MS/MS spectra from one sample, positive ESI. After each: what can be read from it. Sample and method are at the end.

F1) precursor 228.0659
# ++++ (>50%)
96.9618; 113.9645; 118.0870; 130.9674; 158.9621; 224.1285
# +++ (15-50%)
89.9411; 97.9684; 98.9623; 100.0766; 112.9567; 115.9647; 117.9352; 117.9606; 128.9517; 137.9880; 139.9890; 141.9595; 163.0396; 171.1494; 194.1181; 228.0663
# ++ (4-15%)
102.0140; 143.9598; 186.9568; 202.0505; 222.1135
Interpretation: Likely iron adduct ion: FeC7H19NO2Na+.

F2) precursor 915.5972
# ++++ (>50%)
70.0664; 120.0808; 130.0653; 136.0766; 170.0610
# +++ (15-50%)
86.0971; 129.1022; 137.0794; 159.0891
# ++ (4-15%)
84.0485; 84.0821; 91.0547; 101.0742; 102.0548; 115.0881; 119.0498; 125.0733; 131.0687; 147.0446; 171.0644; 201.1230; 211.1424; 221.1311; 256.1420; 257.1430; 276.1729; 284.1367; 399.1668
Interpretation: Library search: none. No confident formula. By mass alone: 115.0881 C5H11N2O+, 102.0548 C4H8NO2+, 91.0547 C7H7+, 86.0971 C5H12N+, 84.0821 C5H10N+, 70.0664 C4H8N+. Possible markers: 86.0971 (leucine or isoleucine immonium), 70.0664 (proline immonium).

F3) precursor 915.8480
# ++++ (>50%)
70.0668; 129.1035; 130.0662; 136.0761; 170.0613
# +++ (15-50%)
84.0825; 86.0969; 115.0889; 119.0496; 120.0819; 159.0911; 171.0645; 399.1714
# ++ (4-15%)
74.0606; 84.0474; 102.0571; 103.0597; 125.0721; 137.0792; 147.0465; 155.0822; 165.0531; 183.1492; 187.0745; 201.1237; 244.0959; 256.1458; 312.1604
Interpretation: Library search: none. No confident formula. By mass alone: 130.0662 C9H8N+, 129.1035 C6H13N2O+, 120.0819 C8H10N+, 86.0969 C5H12N+, 74.0606 C3H8NO+. Possible markers: 130.0662 (indole methylene), 120.0819 (phenylalanine immonium), 86.0969 (leucine or isoleucine immonium).

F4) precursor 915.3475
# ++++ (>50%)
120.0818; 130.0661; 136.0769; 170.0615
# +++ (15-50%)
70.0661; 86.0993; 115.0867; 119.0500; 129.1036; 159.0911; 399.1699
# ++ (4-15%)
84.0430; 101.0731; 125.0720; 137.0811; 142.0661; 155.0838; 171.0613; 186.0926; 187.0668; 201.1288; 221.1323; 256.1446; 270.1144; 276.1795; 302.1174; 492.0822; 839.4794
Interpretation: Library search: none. No confident formula. By mass alone: 142.0661 C10H8N+, 130.0661 C9H8N+, 129.1036 C6H13N2O+, 120.0818 C8H10N+, 115.0867 C5H11N2O+, 70.0661 C4H8N+. Possible markers: 130.0661 (indole methylene), 120.0818 (phenylalanine immonium), 70.0661 (proline immonium).

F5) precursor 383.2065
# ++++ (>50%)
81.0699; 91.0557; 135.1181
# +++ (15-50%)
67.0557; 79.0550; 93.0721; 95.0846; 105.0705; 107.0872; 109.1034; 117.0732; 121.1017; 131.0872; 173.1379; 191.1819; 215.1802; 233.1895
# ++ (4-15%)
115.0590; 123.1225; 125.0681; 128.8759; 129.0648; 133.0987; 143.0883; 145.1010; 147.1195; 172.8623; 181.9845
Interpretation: Tentative composition C20H31O7+.
Peak assignments: m/z 215.1802 C16H23+; m/z 191.1819 C14H23+; m/z 145.1010 C11H13+; m/z 135.1181 C10H15+; m/z 131.0872 C10H11+; m/z 121.1017 C9H13+; m/z 107.0872 C8H11+; m/z 105.0705 C8H9+; m/z 91.0557 C7H7+; m/z 81.0699 C6H9+; m/z 79.0550 C6H7+; m/z 67.0557 C5H7+

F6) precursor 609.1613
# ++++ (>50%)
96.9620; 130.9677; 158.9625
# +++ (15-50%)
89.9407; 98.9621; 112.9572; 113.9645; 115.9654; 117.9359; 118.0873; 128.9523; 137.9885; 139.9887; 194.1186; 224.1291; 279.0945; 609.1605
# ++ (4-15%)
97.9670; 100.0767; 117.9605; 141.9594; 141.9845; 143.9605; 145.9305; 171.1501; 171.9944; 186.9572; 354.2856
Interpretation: The ion is C31H29O13+. A better scan would help confirm this. Much of the strong signal is not assigned to this ion.

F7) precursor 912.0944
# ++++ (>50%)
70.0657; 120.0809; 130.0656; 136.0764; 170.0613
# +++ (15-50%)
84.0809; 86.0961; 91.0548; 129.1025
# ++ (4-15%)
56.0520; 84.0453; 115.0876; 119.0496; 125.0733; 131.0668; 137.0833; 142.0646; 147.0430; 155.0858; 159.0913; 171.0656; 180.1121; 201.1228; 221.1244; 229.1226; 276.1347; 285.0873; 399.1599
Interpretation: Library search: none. No confident formula. By mass alone: 130.0656 C9H8N+, 115.0876 C5H11N2O+, 91.0548 C7H7+, 86.0961 C5H12N+, 84.0809 C5H10N+, 84.0453 C4H6NO+, 70.0657 C4H8N+. Possible markers: 130.0656 (indole methylene), 91.0548 (benzyl or tropylium), 86.0961 (leucine or isoleucine immonium).

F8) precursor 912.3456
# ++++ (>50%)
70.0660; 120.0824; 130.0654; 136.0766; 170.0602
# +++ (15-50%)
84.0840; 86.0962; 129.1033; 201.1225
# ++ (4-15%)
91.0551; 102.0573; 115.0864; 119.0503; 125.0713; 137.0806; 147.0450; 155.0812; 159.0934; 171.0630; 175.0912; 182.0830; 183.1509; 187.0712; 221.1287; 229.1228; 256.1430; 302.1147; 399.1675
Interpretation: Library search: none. No confident formula. By mass alone: 130.0654 C9H8N+, 120.0824 C8H10N+, 115.0864 C5H11N2O+, 91.0551 C7H7+, 86.0962 C5H12N+, 70.0660 C4H8N+. Possible markers: 130.0654 (indole methylene), 120.0824 (phenylalanine immonium), 86.0962 (leucine or isoleucine immonium).

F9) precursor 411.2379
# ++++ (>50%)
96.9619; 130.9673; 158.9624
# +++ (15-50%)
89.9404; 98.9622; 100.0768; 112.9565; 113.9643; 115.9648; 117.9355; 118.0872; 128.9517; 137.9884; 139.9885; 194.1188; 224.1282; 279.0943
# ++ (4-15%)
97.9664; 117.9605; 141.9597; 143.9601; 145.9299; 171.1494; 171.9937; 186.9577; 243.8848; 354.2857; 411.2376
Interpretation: Tentative composition C22H35O7+. A better scan would help confirm this. Much of the strong signal is not assigned to this ion.

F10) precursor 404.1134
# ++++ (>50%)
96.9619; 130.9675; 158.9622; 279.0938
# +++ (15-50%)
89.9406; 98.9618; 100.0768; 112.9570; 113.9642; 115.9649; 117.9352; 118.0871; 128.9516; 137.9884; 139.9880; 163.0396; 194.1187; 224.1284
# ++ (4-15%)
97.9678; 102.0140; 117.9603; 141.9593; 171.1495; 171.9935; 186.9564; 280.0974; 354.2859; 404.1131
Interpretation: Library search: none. No confident formula. By mass alone: 118.0871 C5H12NO2+, 100.0768 C5H10NO+.

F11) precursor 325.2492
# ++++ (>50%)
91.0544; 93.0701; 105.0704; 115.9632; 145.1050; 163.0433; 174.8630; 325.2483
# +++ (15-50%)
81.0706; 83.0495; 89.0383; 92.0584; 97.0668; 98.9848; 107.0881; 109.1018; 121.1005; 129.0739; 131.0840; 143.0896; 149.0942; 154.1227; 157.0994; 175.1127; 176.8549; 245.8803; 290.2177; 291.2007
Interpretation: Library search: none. No confident formula. By mass alone: 109.1018 C8H13+, 105.0704 C8H9+, 93.0701 C7H9+, 91.0544 C7H7+, 81.0706 C6H9+. Possible markers: 91.0544 (benzyl or tropylium).

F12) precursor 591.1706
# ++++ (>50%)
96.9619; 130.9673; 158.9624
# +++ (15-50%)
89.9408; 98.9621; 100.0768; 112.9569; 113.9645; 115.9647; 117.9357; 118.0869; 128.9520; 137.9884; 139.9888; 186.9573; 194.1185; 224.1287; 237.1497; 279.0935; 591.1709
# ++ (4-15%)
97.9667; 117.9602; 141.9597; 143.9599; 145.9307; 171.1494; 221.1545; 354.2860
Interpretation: The ion is C28H31O14+. A better scan would help confirm this. Much of the strong signal is not assigned to this ion.

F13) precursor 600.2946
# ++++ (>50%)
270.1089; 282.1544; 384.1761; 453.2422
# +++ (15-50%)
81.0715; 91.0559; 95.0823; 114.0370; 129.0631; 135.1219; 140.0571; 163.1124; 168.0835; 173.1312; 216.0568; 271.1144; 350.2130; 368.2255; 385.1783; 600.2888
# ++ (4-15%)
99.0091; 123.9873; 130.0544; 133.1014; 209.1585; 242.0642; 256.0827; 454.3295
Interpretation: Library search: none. No confident formula. By mass alone: 133.1014 C10H13+, 99.0091 C4H3O3+, 91.0559 C7H7+, 81.0715 C6H9+. Possible markers: 91.0559 (benzyl or tropylium).

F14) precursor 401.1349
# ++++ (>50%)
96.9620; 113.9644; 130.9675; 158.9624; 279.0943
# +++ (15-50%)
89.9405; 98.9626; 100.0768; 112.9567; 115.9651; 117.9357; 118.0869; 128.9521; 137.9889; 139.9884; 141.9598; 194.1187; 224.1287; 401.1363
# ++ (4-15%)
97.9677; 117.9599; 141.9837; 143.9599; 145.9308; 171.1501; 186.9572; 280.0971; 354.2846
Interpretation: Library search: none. No confident formula. By mass alone: 118.0869 C5H12NO2+, 100.0768 C5H10NO+.

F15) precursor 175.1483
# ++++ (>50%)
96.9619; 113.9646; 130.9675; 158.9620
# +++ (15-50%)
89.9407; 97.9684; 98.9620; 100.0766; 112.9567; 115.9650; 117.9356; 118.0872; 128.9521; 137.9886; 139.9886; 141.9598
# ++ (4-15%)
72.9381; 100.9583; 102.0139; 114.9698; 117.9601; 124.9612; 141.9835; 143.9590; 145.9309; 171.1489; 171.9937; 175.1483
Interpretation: Tentative composition C13H19+. A better scan would help confirm this. Much of the strong signal is not assigned to this ion.

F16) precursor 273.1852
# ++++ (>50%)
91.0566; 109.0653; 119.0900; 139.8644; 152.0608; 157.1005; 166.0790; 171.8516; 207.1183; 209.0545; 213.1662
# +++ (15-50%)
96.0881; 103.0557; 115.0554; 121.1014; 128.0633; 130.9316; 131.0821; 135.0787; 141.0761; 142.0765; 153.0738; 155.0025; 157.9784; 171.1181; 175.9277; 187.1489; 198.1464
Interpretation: Tentative composition C18H25O2+. Much of the strong signal is not assigned to this ion.

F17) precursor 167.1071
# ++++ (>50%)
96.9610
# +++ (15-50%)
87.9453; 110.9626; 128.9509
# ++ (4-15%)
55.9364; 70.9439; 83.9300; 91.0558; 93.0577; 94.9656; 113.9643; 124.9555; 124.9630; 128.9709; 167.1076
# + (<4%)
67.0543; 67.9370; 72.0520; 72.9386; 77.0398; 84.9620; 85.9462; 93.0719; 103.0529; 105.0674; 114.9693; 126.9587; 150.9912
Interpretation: Tentative composition C10H15O2+. Much of the strong signal is not assigned to this ion.

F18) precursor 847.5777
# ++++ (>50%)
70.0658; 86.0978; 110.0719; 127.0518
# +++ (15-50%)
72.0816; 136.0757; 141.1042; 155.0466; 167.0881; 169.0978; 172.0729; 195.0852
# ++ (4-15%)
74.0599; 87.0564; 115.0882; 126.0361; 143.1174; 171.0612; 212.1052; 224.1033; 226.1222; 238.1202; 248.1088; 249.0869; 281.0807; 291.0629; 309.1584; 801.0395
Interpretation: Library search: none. No confident formula. By mass alone: 141.1042 C7H13N2O+, 115.0882 C5H11N2O+, 87.0564 C3H7N2O+, 86.0978 C5H12N+, 74.0599 C3H8NO+, 72.0816 C4H10N+, 70.0658 C4H8N+. Possible markers: 86.0978 (leucine or isoleucine immonium), 70.0658 (proline immonium).

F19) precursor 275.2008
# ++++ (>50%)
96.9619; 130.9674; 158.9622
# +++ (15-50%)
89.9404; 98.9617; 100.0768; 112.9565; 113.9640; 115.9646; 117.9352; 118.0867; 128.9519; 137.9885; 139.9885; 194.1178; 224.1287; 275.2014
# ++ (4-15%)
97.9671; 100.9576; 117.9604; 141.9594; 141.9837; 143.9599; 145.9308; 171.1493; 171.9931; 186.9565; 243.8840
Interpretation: Tentative composition C18H27O2+. Much of the strong signal is not assigned to this ion.
